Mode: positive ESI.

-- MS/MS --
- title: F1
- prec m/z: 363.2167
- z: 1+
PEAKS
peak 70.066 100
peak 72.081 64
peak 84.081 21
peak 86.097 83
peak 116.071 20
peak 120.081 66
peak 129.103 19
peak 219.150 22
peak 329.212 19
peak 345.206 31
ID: Losses from the precursor: H2O to 345.206. Low-mass fragments fit 120.081 C8H10N+, 86.097 C5H12N+, 70.066 C4H8N+. Possible markers: 120.081 (phenylalanine immonium), 86.097 (leucine or isoleucine immonium), 70.066 (proline immonium). Elutes at 2.2 min.

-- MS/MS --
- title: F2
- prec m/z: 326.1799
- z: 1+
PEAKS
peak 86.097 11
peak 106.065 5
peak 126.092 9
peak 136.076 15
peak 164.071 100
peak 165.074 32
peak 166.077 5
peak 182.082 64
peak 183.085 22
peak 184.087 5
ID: Low-mass fragments fit 136.076 C8H10NO+, 126.092 C7H12NO+, 86.097 C5H12N+. Candidate ion formulas, none certain: C17H28NO3S+ (78% of fragment height). Elutes at 2.3 min.

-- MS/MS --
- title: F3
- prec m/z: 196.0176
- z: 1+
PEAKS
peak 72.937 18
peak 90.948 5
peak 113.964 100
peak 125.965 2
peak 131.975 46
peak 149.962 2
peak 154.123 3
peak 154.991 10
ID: Reads as inorganic or metal-containing ion. Elutes at 2.4 min.

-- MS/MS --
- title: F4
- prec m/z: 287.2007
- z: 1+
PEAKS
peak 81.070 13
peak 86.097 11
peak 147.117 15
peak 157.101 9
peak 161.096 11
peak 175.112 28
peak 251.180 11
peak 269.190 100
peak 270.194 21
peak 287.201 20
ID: Losses from the precursor: H2O to 269.190, 2 H2O to 251.180. Low-mass fragments fit 147.117 C11H15+, 86.097 C5H12N+, 81.070 C6H9+. Elutes at 2.4 min.

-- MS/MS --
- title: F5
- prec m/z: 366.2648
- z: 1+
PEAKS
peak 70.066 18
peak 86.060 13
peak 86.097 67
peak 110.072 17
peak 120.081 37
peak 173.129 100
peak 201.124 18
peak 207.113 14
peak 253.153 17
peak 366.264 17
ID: Peaks explained: 120.081 C8H10N+, 86.097 C5H12N+. Best ion formula, uncertain: C21H36NO4+. Elutes at 2.4 min.

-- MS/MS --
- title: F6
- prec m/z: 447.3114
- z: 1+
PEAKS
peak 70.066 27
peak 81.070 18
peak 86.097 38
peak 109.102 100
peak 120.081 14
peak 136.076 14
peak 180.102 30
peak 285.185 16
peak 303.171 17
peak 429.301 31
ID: Losses from the precursor: H2O to 429.301. Low-mass fragments fit 109.102 C8H13+, 86.097 C5H12N+, 70.066 C4H8N+. Possible markers: 86.097 (leucine or isoleucine immonium), 70.066 (proline immonium). Elutes at 2.5 min.

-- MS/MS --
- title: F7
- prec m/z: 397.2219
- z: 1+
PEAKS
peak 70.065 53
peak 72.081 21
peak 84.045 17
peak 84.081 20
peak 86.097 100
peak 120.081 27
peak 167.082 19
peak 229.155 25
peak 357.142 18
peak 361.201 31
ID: Losses from the precursor: 2 H2O to 361.201. Low-mass fragments fit 120.081 C8H10N+, 86.097 C5H12N+, 70.065 C4H8N+. Possible markers: 120.081 (phenylalanine immonium), 86.097 (leucine or isoleucine immonium), 70.065 (proline immonium). Elutes at 2.5 min.

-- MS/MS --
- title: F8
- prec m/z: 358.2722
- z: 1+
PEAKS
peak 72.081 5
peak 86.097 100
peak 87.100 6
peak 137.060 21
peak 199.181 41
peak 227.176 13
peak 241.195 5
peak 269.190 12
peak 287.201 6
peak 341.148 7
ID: Assigned ions: 199.181 C11H23N2O+, 137.060 C8H9O2+, 86.097 C5H12N+. Likely formula C18H35N3O4 ([M+H]+, ion C18H36N3O4+). Elutes at 2.5 min.
Chance of each structure for C18H35N3O4 [M+H]+: Leu-leu-leu, CC(C)CC(N)C(=O)NC(CC(C)C)C(=O)NC(CC(C)C)C(=O)O, p=15%; Ile-Ile-Ile, CCC(C)C(N)C(=O)NC(C(=O)NC(C(=O)O)C(C)CC)C(C)CC, p=4%; something else, p=81%

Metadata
Organism: Mus musculus
Mass spectrometer: Q-Exactive
Material: feces
Title: assorted dataset
Tags: hypoxia atherosclerosis sleep apnea
